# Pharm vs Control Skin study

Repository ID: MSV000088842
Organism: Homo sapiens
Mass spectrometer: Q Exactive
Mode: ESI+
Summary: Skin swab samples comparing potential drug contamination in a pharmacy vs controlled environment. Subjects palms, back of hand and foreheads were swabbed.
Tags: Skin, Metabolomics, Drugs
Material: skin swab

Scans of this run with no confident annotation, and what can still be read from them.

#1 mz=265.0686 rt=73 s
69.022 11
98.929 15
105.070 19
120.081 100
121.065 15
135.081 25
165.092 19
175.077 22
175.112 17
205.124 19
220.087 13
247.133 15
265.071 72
Small ions: 135.081 C9H11O+, 121.065 C8H9O+, 105.070 C8H9+. No confident formula. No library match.

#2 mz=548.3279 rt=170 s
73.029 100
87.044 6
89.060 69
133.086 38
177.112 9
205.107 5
Likely formula C23H46O13 ([M+NH4]+, ion C23H50NO13+). Likely class: Carboxylic acids and derivatives. Confidence 0.88.
Peak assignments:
- 73.029 = C3H5O2+
- 87.044 = C4H7O2+
- 89.060 = C4H9O2+
- 133.086 = C6H13O3+
- 177.112 = C8H17O4+
- 205.107 = C9H17O5+
Candidates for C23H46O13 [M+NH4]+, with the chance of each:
- O=COCCOCCOCCOCCOCCOCCOCCOCCOCCOCCOCCO (in silico) 20%
- something else 80%

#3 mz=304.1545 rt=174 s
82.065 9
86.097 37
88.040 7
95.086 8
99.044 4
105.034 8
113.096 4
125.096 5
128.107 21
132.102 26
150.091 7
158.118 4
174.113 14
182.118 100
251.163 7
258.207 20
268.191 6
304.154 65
[M+H]+ of C17H21NO4, probably Cocaine, COC(=O)C1C(OC(=O)c2ccccc2)CC2CCC1N2C. Likely class: Benzene and substituted derivatives. Confidence 0.78.
Peak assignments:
- 82.065 = C5H8N+
- 86.097 = C5H12N+
- 88.040 = C3H6NO2+
- 95.086 = C7H11+
- 99.044 = C5H7O2+
- 105.034 = C7H5O+ benzoyl
- 113.096 = C7H13O+ (C10H9NO3 lost)
- 125.096 = C8H13O+ (C9H9NO3 lost)
- 128.107 = C7H14NO+ (C10H8O3 lost)
- 132.102 = C6H14NO2+ (C11H8O2 lost)
- 150.091 = C9H12NO+ (C8H10O3 lost)
- 158.118 = C8H16NO2+ (C9H6O2 lost)
- 174.113 = C8H16NO3+ (C9H6O lost)
- 182.118 = C10H16NO2+ (*C1CC2CCC(C1C(=O)OC)N2C)
- 304.154 = C17H22NO4+ precursor
Candidates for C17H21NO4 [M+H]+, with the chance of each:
- Cocaine, COC(=O)C1C(OC(=O)c2ccccc2)CC2CCC1N2C 78%
- COC(=O)C1(OC(=O)c2ccccc2)CC2CCC(C1)N2C 3%
- COC(=O)C1CC(OC(=O)c2ccccc2)C2CCC1N2C 3%
- something else 16%
